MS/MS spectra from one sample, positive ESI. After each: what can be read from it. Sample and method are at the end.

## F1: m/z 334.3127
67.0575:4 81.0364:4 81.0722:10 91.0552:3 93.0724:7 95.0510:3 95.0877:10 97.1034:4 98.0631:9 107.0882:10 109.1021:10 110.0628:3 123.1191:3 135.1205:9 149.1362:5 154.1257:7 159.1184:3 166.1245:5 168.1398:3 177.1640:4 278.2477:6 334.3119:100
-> Composition C22H40NO+; not identified further. This scan alone may not settle the call. Retention time: 8.4 min.

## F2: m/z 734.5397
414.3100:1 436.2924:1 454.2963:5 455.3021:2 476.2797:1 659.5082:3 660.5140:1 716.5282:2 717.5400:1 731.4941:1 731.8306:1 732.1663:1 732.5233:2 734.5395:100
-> Ion C44H73NNaO6+, likely [M+Na]+ of C44H73NO6; structure open. Class: Steroids and steroid derivatives. Estimated probability 0.88. Retention time: 9.8 min.
Peaks:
  m/z 476.2797 C28H39NNaO4+
  m/z 716.5282 C44H71NNaO5+ loss of H2O
  m/z 717.5400 C44H72NNaO5+•
  m/z 734.5395 C44H73NNaO6+ precursor
Candidates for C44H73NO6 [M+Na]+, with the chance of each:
  CCCCCC=CCC=CCCCCCCCC(=O)OC1CCC2(C)C(CCC3C2CC(O)C2(C)C(C(C)CCC(=O)NCC(=O)O)CCC32)C1: 48%
  CCCCCC=CCC=CCCCCCCCC(=O)OC1CCC2(C)C(C1)CC(O)C1C2CCC2(C)C(C(C)CCC(=O)NCC(=O)O)CCC12 (in silico): 7%
  something else: 45%

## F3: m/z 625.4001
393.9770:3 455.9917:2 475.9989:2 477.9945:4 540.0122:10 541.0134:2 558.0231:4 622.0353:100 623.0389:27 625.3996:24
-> Best ion formula, uncertain: C34H57O10+. The call may need more than this one scan. Much of the strong signal is not assigned to this ion. Retention time: 10.0 min.

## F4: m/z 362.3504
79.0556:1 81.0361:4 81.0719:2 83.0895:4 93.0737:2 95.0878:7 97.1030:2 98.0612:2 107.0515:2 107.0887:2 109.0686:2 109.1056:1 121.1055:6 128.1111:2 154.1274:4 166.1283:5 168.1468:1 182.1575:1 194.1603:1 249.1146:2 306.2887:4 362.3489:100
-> Precursor loses C4H8 to 306.2887. Small ions: 98.0612 C5H8NO+, 79.0556 C6H7+. Retention time: 8.9 min.

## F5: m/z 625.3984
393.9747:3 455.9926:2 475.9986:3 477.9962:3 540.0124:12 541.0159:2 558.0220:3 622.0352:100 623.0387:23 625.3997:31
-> Best ion formula, uncertain: C34H57O10+. The call may need more than this one scan. Much of the strong signal is not assigned to this ion. Retention time: 10.1 min.

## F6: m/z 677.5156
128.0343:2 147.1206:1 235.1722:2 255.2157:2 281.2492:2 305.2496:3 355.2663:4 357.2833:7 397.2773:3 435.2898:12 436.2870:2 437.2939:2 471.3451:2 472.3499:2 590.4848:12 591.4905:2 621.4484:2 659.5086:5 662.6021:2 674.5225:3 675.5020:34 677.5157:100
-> Best ion formula, uncertain: C44H69O5+. Another ion of the same compound would help confirm this. Retention time: 10.1 min.

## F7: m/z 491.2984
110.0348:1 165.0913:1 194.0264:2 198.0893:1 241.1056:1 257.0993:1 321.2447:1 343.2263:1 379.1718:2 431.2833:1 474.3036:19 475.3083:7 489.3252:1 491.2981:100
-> Best ion formula, uncertain: C26H44NaO7+. This scan alone may not settle the call. Retention time: 7.3 min.

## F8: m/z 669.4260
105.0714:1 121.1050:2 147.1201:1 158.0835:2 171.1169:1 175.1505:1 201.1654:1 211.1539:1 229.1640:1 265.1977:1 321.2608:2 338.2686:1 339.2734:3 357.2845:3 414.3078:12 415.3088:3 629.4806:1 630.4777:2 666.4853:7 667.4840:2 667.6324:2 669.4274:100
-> Small ions: 105.0714 C8H9+. Retention time: 10.0 min.

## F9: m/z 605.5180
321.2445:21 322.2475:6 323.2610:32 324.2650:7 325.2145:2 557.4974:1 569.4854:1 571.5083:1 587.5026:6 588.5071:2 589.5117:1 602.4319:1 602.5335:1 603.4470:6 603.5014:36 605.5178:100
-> Tentative formulas, best first: C38H69O5+ (47% of fragment height). Retention time: 10.2 min.

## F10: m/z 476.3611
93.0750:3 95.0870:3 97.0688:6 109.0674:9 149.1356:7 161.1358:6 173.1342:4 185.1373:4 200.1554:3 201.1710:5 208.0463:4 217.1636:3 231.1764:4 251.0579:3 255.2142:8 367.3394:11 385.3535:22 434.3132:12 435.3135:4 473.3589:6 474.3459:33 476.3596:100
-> Small ions: 173.1342 C13H17+, 95.0870 C7H11+. Retention time: 10.1 min.

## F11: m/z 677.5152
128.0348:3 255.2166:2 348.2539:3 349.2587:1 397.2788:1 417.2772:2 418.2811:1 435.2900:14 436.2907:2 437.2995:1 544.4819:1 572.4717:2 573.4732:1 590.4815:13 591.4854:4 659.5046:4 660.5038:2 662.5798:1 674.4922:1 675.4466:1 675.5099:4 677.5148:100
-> Best ion formula, uncertain: C42H70NaO5+. Another ion of the same compound would help confirm this. Retention time: 10.0 min.

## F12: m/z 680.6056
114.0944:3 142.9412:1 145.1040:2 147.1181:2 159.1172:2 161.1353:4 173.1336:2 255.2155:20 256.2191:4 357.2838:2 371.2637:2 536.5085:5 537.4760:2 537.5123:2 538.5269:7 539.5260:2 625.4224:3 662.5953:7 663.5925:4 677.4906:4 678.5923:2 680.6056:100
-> Small ions: 173.1336 C13H17+, 159.1172 C12H15+, 147.1181 C11H15+. Retention time: 9.7 min.

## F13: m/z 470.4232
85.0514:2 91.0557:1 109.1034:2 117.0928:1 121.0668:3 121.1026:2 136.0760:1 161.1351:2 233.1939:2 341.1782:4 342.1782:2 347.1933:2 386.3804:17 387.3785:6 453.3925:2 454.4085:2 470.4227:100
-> Best ion formula, uncertain: C28H56NO4+. This scan alone may not settle the call. Retention time: 7.4 min.

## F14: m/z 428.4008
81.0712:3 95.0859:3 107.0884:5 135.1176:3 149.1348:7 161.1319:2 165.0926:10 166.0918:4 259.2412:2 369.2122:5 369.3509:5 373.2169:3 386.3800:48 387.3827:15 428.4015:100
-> Small ions: 135.1176 C10H15+, 95.0859 C7H11+, 81.0712 C6H9+. Retention time: 8.0 min.

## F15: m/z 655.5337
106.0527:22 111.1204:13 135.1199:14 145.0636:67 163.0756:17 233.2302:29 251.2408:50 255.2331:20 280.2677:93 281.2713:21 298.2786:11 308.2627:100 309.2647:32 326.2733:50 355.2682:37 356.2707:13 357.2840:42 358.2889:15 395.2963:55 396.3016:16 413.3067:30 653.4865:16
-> Best ion formula, uncertain: C42H71O5+. This scan alone may not settle the call. Much of the strong signal is not assigned to this ion. Retention time: 10.0 min.

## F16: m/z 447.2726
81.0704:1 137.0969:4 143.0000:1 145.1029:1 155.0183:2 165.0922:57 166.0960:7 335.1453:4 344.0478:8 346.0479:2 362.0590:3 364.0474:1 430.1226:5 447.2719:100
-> Best ion formula, uncertain: C24H40NaO6+. This scan alone may not settle the call. Estimated probability 0.89. Retention time: 7.3 min.
Peaks:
  m/z 137.0969 C9H13O+
  m/z 165.0922 C10H13O2+
  m/z 447.2719 C24H40NaO6+ precursor

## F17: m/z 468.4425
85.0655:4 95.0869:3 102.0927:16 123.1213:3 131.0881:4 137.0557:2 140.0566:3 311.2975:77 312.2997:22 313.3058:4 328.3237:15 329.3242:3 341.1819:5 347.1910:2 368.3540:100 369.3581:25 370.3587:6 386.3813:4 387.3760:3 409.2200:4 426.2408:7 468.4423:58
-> [M+H]+ of C29H57NO3; a weak lead is CCCCCCCCCCCCCCCCCC(=O)OCCN1C(C)(C)CC(O)CC1(C)C or something close to it. Class: Fatty Acyls. Estimated probability 0.62. Retention time: 7.5 min.
Peaks:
  m/z 85.0655 C5H9O+
  m/z 102.0927 C5H12NO+
  m/z 311.2975 C20H39O2+
  m/z 328.3237 C20H42NO2+
  m/z 368.3540 C23H46NO2+
  m/z 468.4423 C29H58NO3+ precursor
Candidates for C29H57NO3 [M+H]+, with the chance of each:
  CCCCCCCCCCCCCCCCCC(=O)OCCN1C(C)(C)CC(O)CC1(C)C: 62%
  something else: 38%

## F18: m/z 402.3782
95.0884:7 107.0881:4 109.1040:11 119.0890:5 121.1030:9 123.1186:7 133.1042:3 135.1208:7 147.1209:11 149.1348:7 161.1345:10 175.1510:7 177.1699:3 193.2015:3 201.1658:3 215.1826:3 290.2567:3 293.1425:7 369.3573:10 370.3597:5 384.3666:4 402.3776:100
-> Small ions: 161.1345 C12H17+, 123.1186 C9H15+, 121.1030 C9H13+. Retention time: 10.1 min.

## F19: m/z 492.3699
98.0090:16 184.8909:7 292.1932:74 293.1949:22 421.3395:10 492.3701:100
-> Best ion formula, uncertain: C27H51NNaO5+. This scan alone may not settle the call. Retention time: 8.6 min.

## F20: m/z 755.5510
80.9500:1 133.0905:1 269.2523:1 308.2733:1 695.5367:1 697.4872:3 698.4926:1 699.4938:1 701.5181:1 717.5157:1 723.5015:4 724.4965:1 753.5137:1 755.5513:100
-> Precursor loses C4H8 to 699.4938, C2H4O2 to 695.5367. Retention time: 10.1 min.

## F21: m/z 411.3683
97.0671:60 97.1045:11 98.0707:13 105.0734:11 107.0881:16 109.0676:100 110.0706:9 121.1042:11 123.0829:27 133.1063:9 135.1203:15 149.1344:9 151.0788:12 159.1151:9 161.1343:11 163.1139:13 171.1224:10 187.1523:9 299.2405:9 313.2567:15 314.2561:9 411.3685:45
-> Small ions: 163.1139 C11H15O+, 161.1343 C12H17+, 149.1344 C11H17+. Retention time: 10.1 min.

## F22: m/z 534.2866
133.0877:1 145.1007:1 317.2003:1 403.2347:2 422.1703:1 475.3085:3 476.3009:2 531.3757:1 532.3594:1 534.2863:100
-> Best ion formula, uncertain: C27H45NNaO6S+. This scan alone may not settle the call. Estimated probability 0.75. Retention time: 7.4 min.
Peaks:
  m/z 403.2347 C24H35O3S+
  m/z 475.3085 C26H44NaO6+ loss of CHNS
  m/z 476.3009 C25H43NNaO6+ loss of C2H2S
  m/z 534.2863 C27H45NNaO6S+ precursor

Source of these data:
Source: Homo sapiens
Instrument: maXis
Preparation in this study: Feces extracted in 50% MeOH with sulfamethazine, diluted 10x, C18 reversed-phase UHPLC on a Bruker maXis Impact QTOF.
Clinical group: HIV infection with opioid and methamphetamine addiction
Extract: 50% methanol
Treatment: with buffer
Material: feces
Method: C18 RP-UHPLC, Bruker maXis Impact
Data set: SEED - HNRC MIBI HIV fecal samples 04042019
Tags: CMI, SEED, HIV, fecal, Human
